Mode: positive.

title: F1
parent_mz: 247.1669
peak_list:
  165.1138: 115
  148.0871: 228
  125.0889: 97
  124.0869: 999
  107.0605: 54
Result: Best ion formula, uncertain: C12H19N6+. Confidence 0.74. Retention time: 13.2 min.
Peak formulas, by exact mass: m/z 165.1138 C8H13N4+ loss of C4H6N2; m/z 148.0871 C8H10N3+ loss of C4H9N3; m/z 124.0869 C6H10N3+; m/z 107.0605 C6H7N2+

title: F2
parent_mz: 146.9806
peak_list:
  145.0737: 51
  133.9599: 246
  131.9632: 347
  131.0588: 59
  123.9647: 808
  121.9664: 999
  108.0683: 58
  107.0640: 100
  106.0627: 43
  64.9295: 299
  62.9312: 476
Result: Reads as inorganic or metal-containing ion. Confidence 0.80. Retention time: 13.2 min.

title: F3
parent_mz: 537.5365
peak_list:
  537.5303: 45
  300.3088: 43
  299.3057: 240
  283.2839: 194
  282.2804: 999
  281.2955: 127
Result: [M+H]+ of C34H68N2O2; a weak lead is N-[2-(hexadecanoylamino)ethyl]hexadecanamide, CCCCCCCCCCCCCCCC(=O)NCCNC(=O)CCCCCCCCCCCCCCC or something close to it. Confidence 0.68. Retention time: 11.9 min.
Peak formulas, by exact mass: m/z 537.5303 precursor; m/z 299.3057 C18H39N2O+; m/z 282.2804 C18H36NO+; m/z 281.2955 C18H37N2+
Chance of each structure for C34H68N2O2 [M+H]+: N-[2-(hexadecanoylamino)ethyl]hexadecanamide, CCCCCCCCCCCCCCCC(=O)NCCNC(=O)CCCCCCCCCCCCCCC (68%); other (32%)

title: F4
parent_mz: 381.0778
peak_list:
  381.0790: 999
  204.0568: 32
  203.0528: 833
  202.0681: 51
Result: Best ion formula, uncertain: C15H18NaO10+. Confidence 0.57. Retention time: 0.3 min.
Peak formulas, by exact mass: m/z 381.0790 precursor; m/z 203.0528 C6H12NaO6+

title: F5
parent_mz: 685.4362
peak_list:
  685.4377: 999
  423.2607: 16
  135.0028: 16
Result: Ion formula C42H63NaO4P+; adduct and structure open. This ion alone may not settle the call. Retention time: 11.7 min.

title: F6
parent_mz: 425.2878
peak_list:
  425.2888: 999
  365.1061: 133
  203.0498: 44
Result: Best ion formula, uncertain: C22H42NaO6+. This ion alone may not settle the call. Retention time: 8.7 min.

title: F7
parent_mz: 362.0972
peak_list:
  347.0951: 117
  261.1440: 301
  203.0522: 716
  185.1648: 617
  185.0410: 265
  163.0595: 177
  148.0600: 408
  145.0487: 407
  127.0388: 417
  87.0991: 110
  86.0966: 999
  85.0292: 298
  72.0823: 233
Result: Low-mass fragments fit 86.0966 C5H12N+, 85.0292 C4H5O2+. Possible markers: 86.0966 (leucine or isoleucine immonium). Retention time: 0.7 min.

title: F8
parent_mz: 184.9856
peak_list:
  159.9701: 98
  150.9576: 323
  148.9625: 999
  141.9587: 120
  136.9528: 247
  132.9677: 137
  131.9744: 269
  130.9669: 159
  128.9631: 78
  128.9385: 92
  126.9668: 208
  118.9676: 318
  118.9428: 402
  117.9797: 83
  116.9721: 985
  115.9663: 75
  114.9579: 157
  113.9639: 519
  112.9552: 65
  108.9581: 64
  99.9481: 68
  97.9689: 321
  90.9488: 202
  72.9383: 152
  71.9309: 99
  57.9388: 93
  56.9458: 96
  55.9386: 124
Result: Reads as inorganic or metal-containing ion. Confidence 0.80. Retention time: 13.3 min.

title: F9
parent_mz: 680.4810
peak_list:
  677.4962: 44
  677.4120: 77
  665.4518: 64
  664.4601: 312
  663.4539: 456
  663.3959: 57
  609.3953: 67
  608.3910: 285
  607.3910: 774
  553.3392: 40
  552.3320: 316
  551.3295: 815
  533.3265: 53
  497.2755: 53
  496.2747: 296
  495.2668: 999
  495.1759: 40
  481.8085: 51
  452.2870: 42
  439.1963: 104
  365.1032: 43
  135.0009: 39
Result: [M+NH4]+ of C42H63O4P, probably Tris(2,4-di-tert-butylphenyl)phosphate, CC(C)(C)c1ccc(OP(=O)(Oc2ccc(C(C)(C)C)cc2C(C)(C)C)Oc2ccc(C(C)(C)C)cc2C(C)(C)C)c(C(C)(C)C)c1. Class: Organic phosphoric acids and derivatives. Confidence 0.80. Retention time: 11.8 min.
Peak formulas, by exact mass: m/z 664.4601 C42H65O4P+•; m/z 663.4539 C42H64O4P+ loss of NH3; m/z 607.3910 C38H56O4P+ loss of C4H11N; m/z 551.3295 C34H48O4P+; m/z 496.2747 C30H41O4P+•; m/z 495.2668 C30H40O4P+
Chance of each structure for C42H63O4P [M+NH4]+: Tris(2,4-di-tert-butylphenyl)phosphate, CC(C)(C)c1ccc(OP(=O)(Oc2ccc(C(C)(C)C)cc2C(C)(C)C)Oc2ccc(C(C)(C)C)cc2C(C)(C)C)c(C(C)(C)C)c1 (80%); other (20%)

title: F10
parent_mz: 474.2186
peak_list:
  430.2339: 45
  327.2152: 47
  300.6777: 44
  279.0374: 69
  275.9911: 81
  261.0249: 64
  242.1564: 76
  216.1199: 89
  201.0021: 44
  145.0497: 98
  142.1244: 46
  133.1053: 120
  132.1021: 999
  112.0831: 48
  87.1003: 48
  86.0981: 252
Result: Best ion formula, uncertain: C18H36NO13+. This ion alone may not settle the call. Confidence 0.74. Retention time: 0.4 min.
Peak formulas, by exact mass: m/z 201.0021 C7H5O7+; m/z 145.0497 C6H9O4+; m/z 132.1021 C6H14NO2+

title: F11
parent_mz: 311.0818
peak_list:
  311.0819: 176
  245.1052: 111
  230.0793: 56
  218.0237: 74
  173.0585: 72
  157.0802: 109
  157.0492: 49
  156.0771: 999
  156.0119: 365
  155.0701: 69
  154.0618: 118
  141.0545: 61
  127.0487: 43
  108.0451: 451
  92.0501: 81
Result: [M+H]+ of C12H14N4O4S, probably Sulfadimethoxine, COc1cc(NS(=O)(=O)c2ccc(N)cc2)nc(OC)n1. Class: Benzene and substituted derivatives. Confidence 0.79. Retention time: 4.4 min.
Peak formulas, by exact mass: m/z 311.0819 precursor; m/z 218.0237 C6H8N3O4S+ from *S(=O)(=O)Nc1cc(OC)nc(OC)n1; m/z 157.0492 C7H9O4+; m/z 156.0771 C6H10N3O2+ from *Nc1cc(OC)nc(OC)n1; m/z 156.0119 C6H6NO2S+ from *S(=O)(=O)c1ccc(N)cc1; m/z 155.0701 C8H11O3+; m/z 154.0618 C6H8N3O2+ from *Nc1cc(OC)nc(OC)n1; m/z 141.0545 C7H9O3+; m/z 108.0451 C6H6NO+; m/z 92.0501 C6H6N+ from *c1ccc(N)cc1
Chance of each structure for C12H14N4O4S [M+H]+: Sulfadimethoxine, COc1cc(NS(=O)(=O)c2ccc(N)cc2)nc(OC)n1 (79%); sulphamoprine, COc1cc(OC)nc(NS(=O)(=O)c2ccc(N)cc2)n1 (9%); Sulfadoxine, COc1ncnc(NS(=O)(=O)c2ccc(N)cc2)c1OC (5%); other (7%)

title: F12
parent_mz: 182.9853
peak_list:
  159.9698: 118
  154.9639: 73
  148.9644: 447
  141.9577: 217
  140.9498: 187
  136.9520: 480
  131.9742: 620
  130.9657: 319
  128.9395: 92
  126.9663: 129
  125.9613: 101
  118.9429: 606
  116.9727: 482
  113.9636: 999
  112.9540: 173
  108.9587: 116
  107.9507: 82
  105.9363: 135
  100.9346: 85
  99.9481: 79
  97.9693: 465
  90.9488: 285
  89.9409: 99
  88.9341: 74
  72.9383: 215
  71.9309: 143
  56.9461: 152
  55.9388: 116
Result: Reads as inorganic or metal-containing ion. Confidence 0.80. Retention time: 13.3 min.

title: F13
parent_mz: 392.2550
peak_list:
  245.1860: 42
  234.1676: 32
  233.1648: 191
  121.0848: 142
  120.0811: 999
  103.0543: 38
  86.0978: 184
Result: [M+H]+ of C21H33N3O4; a weak lead is Phe-Leu-Ile, CCC(C)C(NC(=O)C(CC(C)C)NC(=O)C(N)Cc1ccccc1)C(=O)O or something close to it. Class: Polypeptides. Confidence 0.53. Retention time: 4.3 min.
Peak formulas, by exact mass: m/z 245.1860 C12H25N2O3+; m/z 233.1648 C14H21N2O+; m/z 120.0811 C8H10N+

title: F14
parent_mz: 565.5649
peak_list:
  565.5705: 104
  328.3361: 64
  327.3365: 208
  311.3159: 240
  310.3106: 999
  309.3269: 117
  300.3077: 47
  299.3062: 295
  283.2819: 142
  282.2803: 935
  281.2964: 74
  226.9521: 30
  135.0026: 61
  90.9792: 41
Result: [M+H]+ of C36H72N2O2; a weak lead is N-[2-(hexadecanoylamino)ethyl]octadecanamide, CCCCCCCCCCCCCCCCCC(=O)NCCNC(=O)CCCCCCCCCCCCCCC or something close to it. Confidence 0.63. Retention time: 13.1 min.
Peak formulas, by exact mass: m/z 565.5705 precursor; m/z 327.3365 C20H43N2O+; m/z 310.3106 C20H40NO+; m/z 309.3269 C20H41N2+; m/z 299.3062 C18H39N2O+; m/z 282.2803 C18H36NO+; m/z 281.2964 C18H37N2+
Chance of each structure for C36H72N2O2 [M+H]+: N-[2-(hexadecanoylamino)ethyl]octadecanamide, CCCCCCCCCCCCCCCCCC(=O)NCCNC(=O)CCCCCCCCCCCCCCC (63%); other (37%)

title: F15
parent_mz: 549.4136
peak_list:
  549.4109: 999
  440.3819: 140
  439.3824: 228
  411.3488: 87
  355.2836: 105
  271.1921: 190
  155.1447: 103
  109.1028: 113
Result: Ion formula C31H58NaO6+; adduct and structure open. This ion alone may not settle the call. Retention time: 11.2 min.

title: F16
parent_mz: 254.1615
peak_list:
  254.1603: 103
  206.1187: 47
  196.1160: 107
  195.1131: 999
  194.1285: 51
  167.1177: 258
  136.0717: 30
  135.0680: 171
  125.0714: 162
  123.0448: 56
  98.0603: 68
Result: [M+H]+ of C11H19N5O2; a weak lead is Verpacamide A, NC(N)=NCCCC1NC(=O)C2CCCN2C1=O or something close to it. Class: Carboxylic acids and derivatives. Confidence 0.67. Retention time: 0.4 min.
Peak formulas, by exact mass: m/z 254.1603 precursor; m/z 195.1131 C10H15N2O2+ loss of CH5N3; m/z 194.1285 C10H16N3O+ loss of CH4N2O; m/z 167.1177 C9H15N2O+ loss of C2H5N3O; m/z 135.0680 C8H9NO+•; m/z 125.0714 C6H9N2O+; m/z 123.0448 C7H7O2+; m/z 98.0603 C5H8NO+
Chance of each structure for C11H19N5O2 [M+H]+: Verpacamide A, NC(N)=NCCCC1NC(=O)C2CCCN2C1=O (67%); other (33%)

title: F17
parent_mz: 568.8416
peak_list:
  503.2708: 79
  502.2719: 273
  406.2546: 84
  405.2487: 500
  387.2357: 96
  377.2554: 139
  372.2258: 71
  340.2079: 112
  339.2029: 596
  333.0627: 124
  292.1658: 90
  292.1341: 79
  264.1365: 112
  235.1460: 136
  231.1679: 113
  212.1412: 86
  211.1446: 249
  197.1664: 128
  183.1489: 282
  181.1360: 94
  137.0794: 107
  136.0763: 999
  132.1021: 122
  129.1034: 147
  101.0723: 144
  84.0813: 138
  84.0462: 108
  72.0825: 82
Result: Low-mass fragments fit 136.0763 C8H10NO+, 84.0813 C5H10N+. Possible markers: 136.0763 (tyrosine immonium). Retention time: 4.4 min.

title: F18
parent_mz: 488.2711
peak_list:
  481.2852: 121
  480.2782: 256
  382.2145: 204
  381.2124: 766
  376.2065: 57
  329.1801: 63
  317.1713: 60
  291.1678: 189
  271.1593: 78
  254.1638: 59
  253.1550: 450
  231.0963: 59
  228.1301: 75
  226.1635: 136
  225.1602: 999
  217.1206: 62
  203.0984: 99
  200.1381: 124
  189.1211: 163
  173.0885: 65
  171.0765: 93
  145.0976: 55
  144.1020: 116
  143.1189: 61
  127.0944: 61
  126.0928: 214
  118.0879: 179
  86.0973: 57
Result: Low-mass fragments fit 143.1189 C7H15N2O+, 86.0973 C5H12N+. Retention time: 3.5 min.

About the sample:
Source given for the study: food metagenome
Mass spectrometer: maXis
Study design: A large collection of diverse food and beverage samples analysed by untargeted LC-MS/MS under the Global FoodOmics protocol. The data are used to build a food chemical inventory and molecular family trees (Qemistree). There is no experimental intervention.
Run details: material: blueberry kefir; method: dilution 1x
Title: GFOP - subsets - Qemistree
Tags: food, global foodomics
Accession: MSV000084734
